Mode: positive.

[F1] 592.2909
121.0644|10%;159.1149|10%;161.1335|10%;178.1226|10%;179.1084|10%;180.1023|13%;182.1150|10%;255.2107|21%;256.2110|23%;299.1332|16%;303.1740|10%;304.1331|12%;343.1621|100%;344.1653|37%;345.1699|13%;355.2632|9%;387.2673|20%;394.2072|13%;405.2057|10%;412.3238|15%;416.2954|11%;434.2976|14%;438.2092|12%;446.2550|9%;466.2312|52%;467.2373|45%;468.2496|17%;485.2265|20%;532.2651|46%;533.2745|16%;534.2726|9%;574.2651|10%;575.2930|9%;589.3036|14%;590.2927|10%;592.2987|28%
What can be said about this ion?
C29H47NNaO8S+; most likely C29H47NO8S as [M+Na]+. No structure assigned. A better scan would help confirm this. Observed at 6.0 min.
Annotated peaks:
  533.2745 = C27H44NNaO6S+•
  343.1621 = C16H25NO7+•
  255.2107 = C19H27+
  182.1150 = C8H17NNaO2+
  180.1023 = C10H14NO2+
  179.1084 = C8H19O2S+
  178.1226 = C11H16NO+
  121.0644 = C8H9O+

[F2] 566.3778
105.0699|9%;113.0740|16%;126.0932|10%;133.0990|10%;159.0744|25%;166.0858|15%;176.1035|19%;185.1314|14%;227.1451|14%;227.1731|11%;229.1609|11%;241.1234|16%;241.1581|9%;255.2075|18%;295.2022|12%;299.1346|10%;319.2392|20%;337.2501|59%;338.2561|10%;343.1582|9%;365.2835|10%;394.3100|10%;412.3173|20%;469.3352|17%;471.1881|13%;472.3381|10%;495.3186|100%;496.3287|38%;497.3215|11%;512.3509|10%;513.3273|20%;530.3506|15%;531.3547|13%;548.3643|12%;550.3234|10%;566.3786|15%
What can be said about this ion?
[M+H]+ of C30H51N3O7; probably Citrulline-CA, CC(CCC(=O)NC(CCCNC(N)=O)C(=O)O)C1CCC2C3C(O)CC4CC(O)CCC4(C)C3CC(O)C12C or a near isomer. Observed at 6.1 min.
Chance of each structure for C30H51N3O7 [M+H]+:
  0.34 Citrulline-CA, CC(CCC(=O)NC(CCCNC(N)=O)C(=O)O)C1CCC2C3C(O)CC4CC(O)CCC4(C)C3CC(O)C12C
  0.66 not listed
Annotated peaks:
  566.3786 = precursor
  548.3643 = C30H50N3O6+ loss of H2O
  495.3186 = C30H43N2O4+ loss of H9NO3
  394.3100 = C27H40NO+ loss of C3H12N2O6
  337.2501 = C19H33N2O3+
  319.2392 = C19H31N2O2+
  295.2022 = C16H27N2O3+
  255.2075 = C14H27N2O2+
  241.1581 = C17H21O+
  241.1234 = C16H17O2+
  185.1314 = C14H17+
  176.1035 = C6H14N3O3+
  166.0858 = C9H12NO2+
  105.0699 = C8H9+

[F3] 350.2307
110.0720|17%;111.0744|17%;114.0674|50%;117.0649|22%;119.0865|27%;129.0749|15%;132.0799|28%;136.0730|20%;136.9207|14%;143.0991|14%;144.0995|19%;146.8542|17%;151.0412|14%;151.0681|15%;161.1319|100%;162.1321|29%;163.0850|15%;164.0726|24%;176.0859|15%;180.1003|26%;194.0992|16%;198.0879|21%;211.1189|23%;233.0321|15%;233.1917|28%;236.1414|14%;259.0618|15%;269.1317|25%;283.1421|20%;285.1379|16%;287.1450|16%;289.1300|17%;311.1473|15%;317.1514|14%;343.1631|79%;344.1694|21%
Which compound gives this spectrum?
Best ion formula, uncertain: C20H32NO4+. Much of the strong signal is not assigned to this ion. Observed at 6.2 min.

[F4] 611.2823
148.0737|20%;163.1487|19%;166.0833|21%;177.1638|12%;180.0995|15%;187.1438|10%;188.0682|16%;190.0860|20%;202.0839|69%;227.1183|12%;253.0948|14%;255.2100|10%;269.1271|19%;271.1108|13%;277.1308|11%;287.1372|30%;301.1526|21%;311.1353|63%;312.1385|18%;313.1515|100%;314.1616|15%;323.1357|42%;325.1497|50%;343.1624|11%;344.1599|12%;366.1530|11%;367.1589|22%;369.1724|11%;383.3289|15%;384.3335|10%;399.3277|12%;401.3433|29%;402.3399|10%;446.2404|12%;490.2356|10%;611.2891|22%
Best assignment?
C33H40N4NaO6+; most likely C33H40N4O6 as [M+Na]+. No structure assigned. Another ion of the same compound would help confirm this. Observed at 7.4 min.
Annotated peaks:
  611.2891 = precursor
  314.1616 = C19H21N3Na+
  271.1108 = C20H15O+
  255.2100 = C19H27+
  227.1183 = C14H15N2O+
  202.0839 = C10H13NNaO2+
  190.0860 = C11H12NO2+
  188.0682 = C9H11NNaO2+
  187.1438 = C9H19N2O2+
  180.0995 = C8H15NNaO2+
  177.1638 = C13H21+
  166.0833 = C7H13NNaO2+
  163.1487 = C12H19+
  148.0737 = C7H11NNaO+

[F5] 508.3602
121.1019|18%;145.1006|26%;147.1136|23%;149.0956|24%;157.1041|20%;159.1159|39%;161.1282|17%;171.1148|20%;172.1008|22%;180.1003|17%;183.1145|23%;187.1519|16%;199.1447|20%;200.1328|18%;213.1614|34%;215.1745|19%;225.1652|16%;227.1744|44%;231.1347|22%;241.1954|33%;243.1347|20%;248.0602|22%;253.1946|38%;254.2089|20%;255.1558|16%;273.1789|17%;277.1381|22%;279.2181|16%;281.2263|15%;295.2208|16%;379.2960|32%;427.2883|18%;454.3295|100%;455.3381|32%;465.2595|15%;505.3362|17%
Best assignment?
Best ion formula, uncertain: C29H50NO6+. Another ion of the same compound would help confirm this. Observed at 7.7 min.

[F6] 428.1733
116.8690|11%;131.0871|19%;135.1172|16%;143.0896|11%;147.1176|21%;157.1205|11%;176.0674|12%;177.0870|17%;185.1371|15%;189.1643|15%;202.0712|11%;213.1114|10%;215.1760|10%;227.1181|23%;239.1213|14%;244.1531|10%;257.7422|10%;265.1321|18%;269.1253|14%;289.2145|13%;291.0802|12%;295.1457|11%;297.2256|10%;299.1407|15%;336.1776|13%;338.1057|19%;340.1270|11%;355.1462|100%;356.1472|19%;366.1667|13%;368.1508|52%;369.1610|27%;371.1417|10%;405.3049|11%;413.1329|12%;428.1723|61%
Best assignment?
Precursor loses C2H4O2 to 368.1508. Fragments with one fitting formula: 147.1176 C11H15+, 135.1172 C10H15+. Observed at 7.8 min.

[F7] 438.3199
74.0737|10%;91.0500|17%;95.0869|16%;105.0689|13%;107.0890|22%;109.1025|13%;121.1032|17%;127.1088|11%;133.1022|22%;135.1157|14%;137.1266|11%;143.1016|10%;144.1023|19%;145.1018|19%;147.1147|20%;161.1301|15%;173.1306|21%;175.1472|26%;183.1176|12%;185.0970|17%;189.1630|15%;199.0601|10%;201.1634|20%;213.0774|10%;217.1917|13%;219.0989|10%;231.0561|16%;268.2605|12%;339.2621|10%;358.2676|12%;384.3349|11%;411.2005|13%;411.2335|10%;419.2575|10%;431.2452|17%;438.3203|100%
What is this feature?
Best ion formula, uncertain: C25H44NO5+. Observed at 8.2 min.

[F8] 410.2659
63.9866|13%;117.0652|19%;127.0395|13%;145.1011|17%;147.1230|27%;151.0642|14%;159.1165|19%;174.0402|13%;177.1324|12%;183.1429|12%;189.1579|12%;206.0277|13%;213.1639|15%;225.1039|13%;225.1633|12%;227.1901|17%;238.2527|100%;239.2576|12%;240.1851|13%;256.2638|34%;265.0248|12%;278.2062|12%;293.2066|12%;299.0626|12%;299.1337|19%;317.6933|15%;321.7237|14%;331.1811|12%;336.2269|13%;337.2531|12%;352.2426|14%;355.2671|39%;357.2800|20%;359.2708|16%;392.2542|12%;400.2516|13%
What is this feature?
Precursor loses H2O to 392.2542. Fragments with one fitting formula: 159.1165 C12H15+, 147.1230 C5H15N4O+, 145.1011 C11H13+, 127.0395 C6H7O3+, 117.0652 C4H9N2O2+. Observed at 8.4 min.

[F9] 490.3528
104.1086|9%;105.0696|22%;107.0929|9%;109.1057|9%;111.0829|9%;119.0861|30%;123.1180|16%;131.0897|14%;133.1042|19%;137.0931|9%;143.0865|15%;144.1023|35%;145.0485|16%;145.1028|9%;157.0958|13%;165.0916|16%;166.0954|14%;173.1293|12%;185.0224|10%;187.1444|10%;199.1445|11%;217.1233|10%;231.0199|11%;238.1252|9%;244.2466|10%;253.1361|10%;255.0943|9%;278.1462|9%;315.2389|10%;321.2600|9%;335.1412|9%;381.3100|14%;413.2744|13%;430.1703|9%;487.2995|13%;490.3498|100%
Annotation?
Best ion formula, uncertain: C29H48NO5+. Observed at 8.7 min.

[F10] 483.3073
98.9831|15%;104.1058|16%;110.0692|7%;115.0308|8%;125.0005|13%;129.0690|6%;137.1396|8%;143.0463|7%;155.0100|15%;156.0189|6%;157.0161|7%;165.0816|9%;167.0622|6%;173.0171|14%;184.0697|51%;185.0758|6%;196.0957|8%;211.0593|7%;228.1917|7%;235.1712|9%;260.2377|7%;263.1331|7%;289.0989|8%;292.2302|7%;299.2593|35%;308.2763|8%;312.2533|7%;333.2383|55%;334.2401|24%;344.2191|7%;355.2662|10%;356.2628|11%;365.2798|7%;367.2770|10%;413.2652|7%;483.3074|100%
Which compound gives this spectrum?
Fragments with one fitting formula: 129.0690 C10H9+, 104.1058 C5H14NO+. Commonly read as 104.1058 (choline), though other structures fit. Observed at 8.7 min.

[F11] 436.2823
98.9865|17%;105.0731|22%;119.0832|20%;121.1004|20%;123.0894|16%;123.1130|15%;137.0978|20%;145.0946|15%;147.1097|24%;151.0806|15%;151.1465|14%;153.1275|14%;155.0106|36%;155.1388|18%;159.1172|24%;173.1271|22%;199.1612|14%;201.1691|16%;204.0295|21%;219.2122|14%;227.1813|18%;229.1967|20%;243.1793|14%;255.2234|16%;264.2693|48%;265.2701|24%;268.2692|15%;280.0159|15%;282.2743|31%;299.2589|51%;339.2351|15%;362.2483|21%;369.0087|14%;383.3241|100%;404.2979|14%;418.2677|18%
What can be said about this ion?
Best ion formula, uncertain: C21H43NO6P+. A better scan would help confirm this. Observed at 8.7 min.

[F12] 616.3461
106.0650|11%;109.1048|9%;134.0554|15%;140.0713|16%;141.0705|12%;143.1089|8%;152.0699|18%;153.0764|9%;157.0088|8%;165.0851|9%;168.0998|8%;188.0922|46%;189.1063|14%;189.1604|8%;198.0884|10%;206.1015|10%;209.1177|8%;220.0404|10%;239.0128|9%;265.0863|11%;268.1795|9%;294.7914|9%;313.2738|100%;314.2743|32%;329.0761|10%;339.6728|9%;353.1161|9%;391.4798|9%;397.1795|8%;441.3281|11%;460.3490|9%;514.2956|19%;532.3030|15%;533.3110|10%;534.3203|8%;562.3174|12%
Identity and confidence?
Best ion formula, uncertain: C27H55NO12P+. Observed at 8.8 min.
Chance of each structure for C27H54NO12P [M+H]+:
  0.20 CCCCCCCCCCCCCCCC(=O)OCC(O)COP(=O)(O)OCCNCC1(O)OCC(O)C(O)C1O
  0.12 CCCCCCCCCCCCCCCC(=O)OC(CO)COP(=O)(O)OCCNCC1(O)OCC(O)C(O)C1O
  0.68 not listed
Annotated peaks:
  534.3203 = C26H49NO8P+ loss of CH6O4
  532.3030 = C26H47NO8P+ loss of CH8O4
  329.0761 = C14H18O7P+
  313.2738 = C19H37O3+
  265.0863 = C17H13O3+
  209.1177 = C12H17O3+
  206.1015 = C8H16NO5+
  198.0884 = C6H17NO4P+
  188.0922 = C8H14NO4+
  153.0764 = C5H13O5+
  152.0699 = C8H10NO2+
  141.0705 = C11H9+
  140.0713 = C7H10NO2+
  106.0650 = C7H8N+

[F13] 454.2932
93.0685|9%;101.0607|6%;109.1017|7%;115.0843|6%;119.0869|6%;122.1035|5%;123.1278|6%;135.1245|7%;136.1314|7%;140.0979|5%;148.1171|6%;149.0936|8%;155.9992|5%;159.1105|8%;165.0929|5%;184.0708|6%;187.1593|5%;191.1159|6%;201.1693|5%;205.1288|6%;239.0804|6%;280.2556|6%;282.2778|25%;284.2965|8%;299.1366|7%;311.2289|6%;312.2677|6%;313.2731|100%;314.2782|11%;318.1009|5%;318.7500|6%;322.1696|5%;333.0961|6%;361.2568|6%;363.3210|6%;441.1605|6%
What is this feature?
Best ion formula, uncertain: C21H45NO7P+. Likely class: Glycerophospholipids. Observed at 8.9 min.
Annotated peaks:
  313.2731 = C19H37O3+ loss of C2H8NO4P
  282.2778 = C18H36NO+ loss of C3H9O6P
  109.1017 = C8H13+

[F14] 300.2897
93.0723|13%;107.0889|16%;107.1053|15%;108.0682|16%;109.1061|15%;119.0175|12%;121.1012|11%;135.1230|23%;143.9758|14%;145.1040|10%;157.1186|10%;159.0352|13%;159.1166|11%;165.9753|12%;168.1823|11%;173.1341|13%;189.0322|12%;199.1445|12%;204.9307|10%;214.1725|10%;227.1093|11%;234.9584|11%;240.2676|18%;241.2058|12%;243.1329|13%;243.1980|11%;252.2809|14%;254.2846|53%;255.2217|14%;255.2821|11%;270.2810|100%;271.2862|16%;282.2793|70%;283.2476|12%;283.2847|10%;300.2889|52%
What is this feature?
Ion formula C18H38NO2+; adduct and structure open. Observed at 8.9 min.

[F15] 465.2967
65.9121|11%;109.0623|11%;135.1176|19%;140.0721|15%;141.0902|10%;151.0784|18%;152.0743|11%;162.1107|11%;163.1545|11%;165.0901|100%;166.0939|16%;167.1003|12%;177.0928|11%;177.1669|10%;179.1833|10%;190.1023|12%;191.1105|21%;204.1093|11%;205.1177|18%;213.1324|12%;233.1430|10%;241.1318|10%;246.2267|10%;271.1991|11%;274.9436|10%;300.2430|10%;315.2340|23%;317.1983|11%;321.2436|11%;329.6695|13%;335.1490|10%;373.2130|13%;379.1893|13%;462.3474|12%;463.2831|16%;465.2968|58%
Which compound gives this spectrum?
Fragments with one fitting formula: 163.1545 C6H19N4O+, 135.1176 C10H15+. Observed at 10.7 min.

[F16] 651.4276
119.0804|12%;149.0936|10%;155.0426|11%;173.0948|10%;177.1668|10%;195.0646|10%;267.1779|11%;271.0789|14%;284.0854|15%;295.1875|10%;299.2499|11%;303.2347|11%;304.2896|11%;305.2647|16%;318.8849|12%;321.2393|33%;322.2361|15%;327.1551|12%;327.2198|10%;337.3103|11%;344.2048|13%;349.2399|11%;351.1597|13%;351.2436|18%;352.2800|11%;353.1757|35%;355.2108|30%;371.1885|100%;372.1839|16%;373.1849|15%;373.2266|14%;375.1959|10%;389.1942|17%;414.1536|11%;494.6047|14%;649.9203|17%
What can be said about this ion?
Fragments with one fitting formula: 119.0804 C4H11N2O2+. Observed at 10.7 min.

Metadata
The study covers: Homo sapiens, Rattus norvegicus
Instrument: maXis
Preparation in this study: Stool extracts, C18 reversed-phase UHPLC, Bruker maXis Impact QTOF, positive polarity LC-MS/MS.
Material: stool
Method: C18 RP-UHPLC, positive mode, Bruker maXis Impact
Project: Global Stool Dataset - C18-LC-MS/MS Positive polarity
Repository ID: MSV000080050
